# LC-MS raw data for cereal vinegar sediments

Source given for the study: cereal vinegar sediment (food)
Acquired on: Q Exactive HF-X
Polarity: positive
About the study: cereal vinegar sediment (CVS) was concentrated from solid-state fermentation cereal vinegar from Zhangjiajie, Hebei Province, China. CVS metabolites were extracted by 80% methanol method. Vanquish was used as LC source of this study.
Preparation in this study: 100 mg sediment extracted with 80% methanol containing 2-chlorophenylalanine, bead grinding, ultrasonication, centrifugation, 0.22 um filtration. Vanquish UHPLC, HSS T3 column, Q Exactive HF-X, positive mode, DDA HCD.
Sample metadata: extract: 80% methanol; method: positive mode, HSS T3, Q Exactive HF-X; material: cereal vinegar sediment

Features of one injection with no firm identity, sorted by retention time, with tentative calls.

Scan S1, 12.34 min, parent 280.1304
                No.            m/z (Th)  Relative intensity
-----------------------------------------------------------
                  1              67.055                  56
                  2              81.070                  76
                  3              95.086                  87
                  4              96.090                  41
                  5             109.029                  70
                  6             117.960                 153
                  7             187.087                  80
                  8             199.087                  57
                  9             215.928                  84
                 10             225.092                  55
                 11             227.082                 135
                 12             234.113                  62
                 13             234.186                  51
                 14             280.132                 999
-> Composition C16H19NNaO2+; not identified further. Another ion of the same compound would help confirm this.

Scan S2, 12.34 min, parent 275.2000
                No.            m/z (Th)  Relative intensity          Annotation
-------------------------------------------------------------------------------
                  1              69.071                 107             C5H9+
                  2              81.070                 108             C6H9+
                  3             105.071                 137             C8H9+
                  4             113.964                 175
                  5             119.086                 137            C9H11+
                  6             133.102                 212           C10H13+
                  7             140.144                 141
                  8             147.117                 210           C11H15+
                  9             151.040                 156
                 10             159.117                 126           C12H15+
                 11             162.092                 443
                 12             176.108                 230
                 13             257.190                 170 C18H25O+ loss of H2O
                 14             275.202                 999         precursor
-> Composition C18H27O2+; not identified further. Estimated probability 1.00.

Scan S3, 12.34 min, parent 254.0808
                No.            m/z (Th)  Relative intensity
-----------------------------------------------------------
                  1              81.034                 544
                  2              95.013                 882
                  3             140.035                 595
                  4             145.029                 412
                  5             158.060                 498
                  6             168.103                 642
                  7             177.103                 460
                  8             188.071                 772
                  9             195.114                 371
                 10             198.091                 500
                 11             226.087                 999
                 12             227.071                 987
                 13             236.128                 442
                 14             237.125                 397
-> Losses from the precursor: HCN to 227.071, CO to 226.087. Tentative formulas, best first: C15H12NO3+, score 0.68. The first would be C15H11NO3 as [M+H]+. Assuming C15H12NO3+: fragment formulas: 227.071 C14H11O3+, 226.087 C14H12NO2+, 188.071 C11H10NO2+, 158.060 C10H8NO+, 145.029 C9H5O2+, 140.035 C6H6NO3+, 95.013 C5H3O2+, 81.034 C5H5O+.

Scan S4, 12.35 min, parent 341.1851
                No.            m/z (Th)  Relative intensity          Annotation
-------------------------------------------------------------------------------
                  1              57.071                 179             C4H9+
                  2             116.071                 490         C5H10NO2+
                  3             121.065                 644            C8H9O+
                  4             133.065                 231            C9H9O+
                  5             182.118                 333        C10H16NO2+
                  6             215.072                 176         C13H11O3+
                  7             228.087                 278
                  8             228.126                 999       C14H16N2O+•
                  9             241.135                 334        C15H17N2O+
                 10             242.137                 592
                 11             253.083                 143
                 12             296.226                 634
                 13             310.238                 193
                 14             341.183                 340
-> Best ion formula, uncertain: C20H25N2O3+. Estimated probability 0.56.

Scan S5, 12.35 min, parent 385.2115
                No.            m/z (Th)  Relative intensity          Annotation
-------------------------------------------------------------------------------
                  1              57.071                  59             C4H9+
                  2              95.086                  41            C7H11+
                  3              97.066                 171            C6H9O+
                  4             109.065                 164            C7H9O+
                  5             109.102                  41            C8H13+
                  6             121.102                  46            C9H13+
                  7             123.118                  49            C9H15+
                  8             242.155                 999         C16H20NO+
                  9             256.171                  75         C17H22NO+
                 10             267.070                 163
                 11             268.134                  43        C17H18NO2+
                 12             270.150                 527        C17H20NO2+
                 13             285.079                  43
                 14             339.173                 135 C20H23N2O3+ loss of C2H6O
-> Best ion formula, uncertain: C22H29N2O4+. Estimated probability 0.78.

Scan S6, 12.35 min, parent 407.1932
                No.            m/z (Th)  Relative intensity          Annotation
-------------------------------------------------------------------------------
                  1              98.985                 295
                  2             138.053                 284        C5H9NNaO2+
                  3             150.092                 180          C9H12NO+
                  4             155.011                 546
                  5             178.087                 109        C10H12NO2+
                  6             242.156                 499         C16H20NO+
                  7             248.131                 108
                  8             270.151                 110        C17H20NO2+
                  9             292.131                 185
                 10             309.088                 220
                 11             310.143                 999 C17H21NNaO3+ loss of C5H7NO
                 12             330.011                 375
                 13             371.306                 137
                 14             389.318                 130
-> C22H28N2NaO4+; most likely C22H28N2O4 as [M+Na]+. No structure assigned. Another ion of the same compound would help confirm this. Estimated probability 0.71.

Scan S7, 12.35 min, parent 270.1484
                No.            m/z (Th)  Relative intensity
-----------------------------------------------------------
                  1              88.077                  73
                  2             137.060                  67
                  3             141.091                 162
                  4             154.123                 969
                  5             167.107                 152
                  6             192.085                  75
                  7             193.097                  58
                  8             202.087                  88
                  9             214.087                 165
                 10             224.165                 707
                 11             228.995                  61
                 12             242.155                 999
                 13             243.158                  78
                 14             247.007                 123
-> Losses from the precursor: CO to 242.155, C4H8 to 214.087. Fragments with one fitting formula: 154.123 C9H16NO+, 141.091 C8H13O2+, 88.077 C4H10NO+.

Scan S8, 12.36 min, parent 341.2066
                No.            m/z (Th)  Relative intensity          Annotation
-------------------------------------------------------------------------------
                  1              57.071                 234             C4H9+
                  2              70.066                 151            C4H8N+
                  3              86.097                 253           C5H12N+
                  4             116.071                 999         C5H10NO2+
                  5             121.065                 830            C8H9O+
                  6             133.066                 211            C9H9O+
                  7             182.118                 326        C10H16NO2+
                  8             215.072                 241
                  9             228.087                 179        C10H14NO5+
                 10             228.126                 736       C14H16N2O+•
                 11             241.135                 204        C15H17N2O+
                 12             242.138                 473
                 13             296.225                 514
                 14             313.193                 146
-> Best ion formula, uncertain: C17H29N2O5+. Another ion of the same compound would help confirm this. Estimated probability 0.64.

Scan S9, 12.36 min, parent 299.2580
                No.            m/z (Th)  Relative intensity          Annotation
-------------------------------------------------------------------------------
                  1              57.034                 234            C3H5O+
                  2              57.071                 737             C4H9+
                  3              69.071                 436             C5H9+
                  4              71.086                 574            C5H11+
                  5              81.071                 350             C6H9+
                  6              83.086                 270            C6H11+
                  7              85.102                 369            C6H13+
                  8              95.086                 428            C7H11+
                  9              97.102                 163            C7H13+
                 10             109.102                 254            C8H13+
                 11             123.118                 173            C9H15+
                 12             211.076                 813
                 13             239.107                 251
                 14             299.260                 999         precursor
-> Composition C18H35O3+; not identified further. Likely class: Glycerolipids. Estimated probability 1.00.

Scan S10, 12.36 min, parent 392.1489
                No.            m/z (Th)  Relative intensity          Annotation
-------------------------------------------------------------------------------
                  1             135.045                  39
                  2             145.029                  90           C9H5O2+
                  3             177.055                 999          C10H9O3+
                  4             182.097                  63          C13H12N+
                  5             184.113                 127          C13H14N+
                  6             228.103                  93        C14H14NO2+
                  7             242.083                  36
                  8             318.198                 175
                  9             320.212                  96
                 10             332.224                  77
                 11             346.192                 396
                 12             364.203                 220
                 13             374.188                  31
                 14             392.153                  33         precursor
-> C23H22NO5+; most likely C23H21NO5 as [M+H]+. No structure assigned. Estimated probability 0.74.

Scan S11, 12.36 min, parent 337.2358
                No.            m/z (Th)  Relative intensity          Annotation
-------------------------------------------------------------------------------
                  1              55.055                 151             C4H7+
                  2              67.055                 238             C5H7+
                  3              69.071                 231             C5H9+
                  4              81.034                 999            C5H5O+
                  5              81.071                 338             C6H9+
                  6              83.086                 191            C6H11+
                  7              95.086                 362            C7H11+
                  8              97.102                 164            C7H13+
                  9             108.045                 354
                 10             109.102                 204            C8H13+
                 11             123.117                 173            C9H15+
                 12             189.006                 191
                 13             277.179                 122
                 14             337.239                 178         precursor
-> Best ion formula, uncertain: C20H33O4+. A better scan would help confirm this. Estimated probability 0.70.

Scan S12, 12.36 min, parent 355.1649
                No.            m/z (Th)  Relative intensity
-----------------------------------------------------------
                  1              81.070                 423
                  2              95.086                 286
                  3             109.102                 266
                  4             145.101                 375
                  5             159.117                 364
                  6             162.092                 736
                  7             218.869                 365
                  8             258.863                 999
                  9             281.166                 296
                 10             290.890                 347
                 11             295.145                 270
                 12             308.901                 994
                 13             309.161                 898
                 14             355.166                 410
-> Losses from the precursor: CH2O2 to 309.161, C2H4O2 to 295.145, C2H2O3 to 281.166. Fragments with one fitting formula: 159.117 C12H15+, 109.102 C8H13+, 95.086 C7H11+, 81.070 C6H9+.

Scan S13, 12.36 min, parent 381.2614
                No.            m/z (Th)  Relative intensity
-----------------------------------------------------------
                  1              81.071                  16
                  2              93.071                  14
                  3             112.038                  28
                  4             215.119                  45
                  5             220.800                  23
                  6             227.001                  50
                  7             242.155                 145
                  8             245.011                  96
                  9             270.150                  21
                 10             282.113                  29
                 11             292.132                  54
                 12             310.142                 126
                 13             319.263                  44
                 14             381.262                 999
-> Composition C20H38NaO5+; not identified further. Another ion of the same compound would help confirm this.

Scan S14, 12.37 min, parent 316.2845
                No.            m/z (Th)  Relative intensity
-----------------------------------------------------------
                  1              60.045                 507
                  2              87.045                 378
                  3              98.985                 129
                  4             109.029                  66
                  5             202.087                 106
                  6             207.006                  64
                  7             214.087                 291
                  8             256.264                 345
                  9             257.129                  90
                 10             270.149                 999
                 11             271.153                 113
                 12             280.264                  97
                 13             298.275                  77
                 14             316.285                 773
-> Composition C18H38NO3+; not identified further. Another ion of the same compound would help confirm this.

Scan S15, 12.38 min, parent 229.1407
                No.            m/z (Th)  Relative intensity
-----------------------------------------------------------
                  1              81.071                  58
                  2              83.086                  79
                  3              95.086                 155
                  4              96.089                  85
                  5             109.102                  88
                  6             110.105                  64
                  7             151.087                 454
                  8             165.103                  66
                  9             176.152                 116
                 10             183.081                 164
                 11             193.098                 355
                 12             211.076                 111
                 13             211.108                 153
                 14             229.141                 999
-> Not annotated.

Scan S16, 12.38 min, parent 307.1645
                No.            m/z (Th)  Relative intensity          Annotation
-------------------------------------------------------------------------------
                  1              69.071                 244             C5H9+
                  2              81.071                 177             C6H9+
                  3              95.086                 147            C7H11+
                  4             111.081                 111           C7H11O+
                  5             121.101                 108            C9H13+
                  6             123.117                 105            C9H15+
                  7             166.087                 233         C9H12NO2+
                  8             169.101                 149           C13H13+
                  9             193.097                 119       C10H13N2O2+
                 10             194.082                 282        C10H12NO3+
                 11             261.160                 999
                 12             267.069                 120
                 13             279.077                 466
                 14             307.165                 133         precursor
-> Composition C16H23N2O4+; not identified further. Estimated probability 0.99.

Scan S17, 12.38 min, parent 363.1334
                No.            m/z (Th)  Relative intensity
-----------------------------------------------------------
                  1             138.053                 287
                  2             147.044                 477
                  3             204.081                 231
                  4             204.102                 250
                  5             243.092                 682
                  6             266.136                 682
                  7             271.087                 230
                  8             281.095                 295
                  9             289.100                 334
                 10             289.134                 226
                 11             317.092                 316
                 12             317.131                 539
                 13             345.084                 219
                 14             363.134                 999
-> Losses from the precursor: C2H2O3 to 289.134.

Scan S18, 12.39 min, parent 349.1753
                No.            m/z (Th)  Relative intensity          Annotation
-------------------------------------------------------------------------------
                  1              57.071                  41             C4H9+
                  2              71.977                  40
                  3              81.034                  46            C5H5O+
                  4              81.070                  79             C6H9+
                  5              95.086                  48            C7H11+
                  6             123.044                 176           C7H7O2+
                  7             197.058                  39
                  8             232.134                 999        C14H18NO2+
                  9             233.137                  61
                 10             260.129                 378 C15H18NO3+ loss of C3H7NO2
                 11             290.051                  48
                 12             303.111                  47
                 13             307.121                  46
                 14             321.076                  55
-> Best ion formula, uncertain: C18H25N2O5+. Likely class: Carboxylic acids and derivatives. Estimated probability 0.57.

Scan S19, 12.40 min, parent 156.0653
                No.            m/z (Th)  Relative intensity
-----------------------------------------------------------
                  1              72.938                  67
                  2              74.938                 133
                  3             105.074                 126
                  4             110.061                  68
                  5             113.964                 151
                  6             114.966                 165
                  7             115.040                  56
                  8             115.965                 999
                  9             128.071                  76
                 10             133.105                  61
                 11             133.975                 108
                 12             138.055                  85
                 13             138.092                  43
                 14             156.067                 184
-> Best ion formula, uncertain: C7H10NO3+. This spectrum alone may not be enough to confirm it. Much of the strong signal is not assigned to this ion.

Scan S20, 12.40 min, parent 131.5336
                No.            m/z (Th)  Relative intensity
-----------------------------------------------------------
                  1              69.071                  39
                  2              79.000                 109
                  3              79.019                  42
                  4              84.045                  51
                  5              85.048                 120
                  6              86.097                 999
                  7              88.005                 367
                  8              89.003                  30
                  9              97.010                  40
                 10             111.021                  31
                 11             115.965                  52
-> Not annotated.

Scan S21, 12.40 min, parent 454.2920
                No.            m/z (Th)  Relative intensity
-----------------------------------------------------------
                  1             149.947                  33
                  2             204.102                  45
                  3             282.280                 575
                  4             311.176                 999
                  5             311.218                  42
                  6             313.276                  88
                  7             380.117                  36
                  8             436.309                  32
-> Best ion formula, uncertain: C26H41NNaO4+. Another ion of the same compound would help confirm this. Much of the strong signal is not assigned to this ion.

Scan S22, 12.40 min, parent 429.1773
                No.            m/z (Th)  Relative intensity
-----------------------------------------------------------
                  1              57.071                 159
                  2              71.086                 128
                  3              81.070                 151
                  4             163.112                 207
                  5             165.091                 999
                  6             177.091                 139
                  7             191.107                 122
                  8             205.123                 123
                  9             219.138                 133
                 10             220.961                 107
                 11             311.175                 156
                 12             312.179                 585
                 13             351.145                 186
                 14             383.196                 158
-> Fragments with one fitting formula: 163.112 C11H15O+, 81.070 C6H9+, 71.086 C5H11+, 57.071 C4H9+.

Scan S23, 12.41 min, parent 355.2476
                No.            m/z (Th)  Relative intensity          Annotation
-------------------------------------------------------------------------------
                  1              67.055                 367             C5H7+
                  2              69.071                 353             C5H9+
                  3              81.071                 598             C6H9+
                  4              93.071                 373             C7H9+
                  5              95.086                 409            C7H11+
                  6             107.087                 395            C8H11+
                  7             109.102                 403            C8H13+
                  8             121.102                 410            C9H13+
                  9             147.117                 352           C11H15+
                 10             149.133                 435           C11H17+
                 11             177.128                 592          C12H17O+
                 12             277.217                 999 C18H29O2+ loss of C2H6O3
                 13             295.227                 384
                 14             308.901                 396
-> C20H35O5+; most likely C20H34O5 as [M+H]+. No structure assigned. Estimated probability 0.77.

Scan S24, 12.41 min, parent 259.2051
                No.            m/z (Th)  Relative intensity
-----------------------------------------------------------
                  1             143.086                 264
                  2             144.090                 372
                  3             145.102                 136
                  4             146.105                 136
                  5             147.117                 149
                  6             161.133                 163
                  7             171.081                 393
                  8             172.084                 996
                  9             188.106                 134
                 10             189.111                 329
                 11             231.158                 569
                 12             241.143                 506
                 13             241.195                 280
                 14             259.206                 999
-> Composition C18H27O+; not identified further.

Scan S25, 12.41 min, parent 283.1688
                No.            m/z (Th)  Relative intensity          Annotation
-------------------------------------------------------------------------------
                  1              89.060                  50
                  2             105.071                  72             C8H9+
                  3             119.086                  38            C9H11+
                  4             121.065                 168            C8H9O+
                  5             121.102                 170            C9H13+
                  6             133.102                  96           C10H13+
                  7             137.060                  43           C8H9O2+
                  8             147.117                 211           C11H15+
                  9             164.071                 166
                 10             175.112                 291          C12H15O+
                 11             195.114                  29
                 12             221.079                 140
                 13             231.900                  35
                 14             283.171                 999         precursor
-> Composition C19H23O2+; not identified further. A better scan would help confirm this. Estimated probability 0.94.

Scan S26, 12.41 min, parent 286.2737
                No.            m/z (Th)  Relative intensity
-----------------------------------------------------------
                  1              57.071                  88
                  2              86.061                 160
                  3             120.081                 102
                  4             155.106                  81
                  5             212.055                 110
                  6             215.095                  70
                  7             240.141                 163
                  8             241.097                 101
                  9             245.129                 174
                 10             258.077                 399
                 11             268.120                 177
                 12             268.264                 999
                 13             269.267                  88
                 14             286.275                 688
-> Composition C17H36NO2+; not identified further.

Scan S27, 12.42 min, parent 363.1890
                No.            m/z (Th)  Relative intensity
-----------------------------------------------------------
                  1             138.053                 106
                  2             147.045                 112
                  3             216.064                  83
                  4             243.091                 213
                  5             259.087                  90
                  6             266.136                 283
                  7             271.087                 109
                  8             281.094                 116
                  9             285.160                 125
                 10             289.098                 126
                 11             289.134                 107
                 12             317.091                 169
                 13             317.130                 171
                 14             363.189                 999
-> Best ion formula, uncertain: C17H28N2NaO5+. A better scan would help confirm this.

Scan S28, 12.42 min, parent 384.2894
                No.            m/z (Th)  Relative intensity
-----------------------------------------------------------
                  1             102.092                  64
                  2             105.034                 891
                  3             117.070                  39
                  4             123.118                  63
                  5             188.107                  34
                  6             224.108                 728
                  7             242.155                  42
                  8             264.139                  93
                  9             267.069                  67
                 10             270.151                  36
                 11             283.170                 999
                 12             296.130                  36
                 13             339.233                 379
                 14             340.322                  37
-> Losses from the precursor: C2H7N to 339.233. Tentative formulas, best first: C25H38NO2+, score 0.81. The first would be C25H37NO2 as [M+H]+. Assuming C25H38NO2+: assigned ions: 339.233 C23H31O2+, 283.170 C19H23O2+, 242.155 C16H20NO+, 123.118 C9H15+, 105.034 C7H5O+, 102.092 C5H12NO+.

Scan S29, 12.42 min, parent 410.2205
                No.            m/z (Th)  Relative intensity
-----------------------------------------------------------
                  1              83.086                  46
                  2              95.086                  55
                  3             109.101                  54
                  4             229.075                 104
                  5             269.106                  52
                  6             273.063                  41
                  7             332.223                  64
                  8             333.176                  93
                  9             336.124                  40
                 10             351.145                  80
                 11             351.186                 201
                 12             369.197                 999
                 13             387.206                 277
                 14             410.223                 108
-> Fragments with one fitting formula: 109.101 C8H13+, 95.086 C7H11+. Tentative formulas, best first: C21H33ClN3O3+, score 0.11.
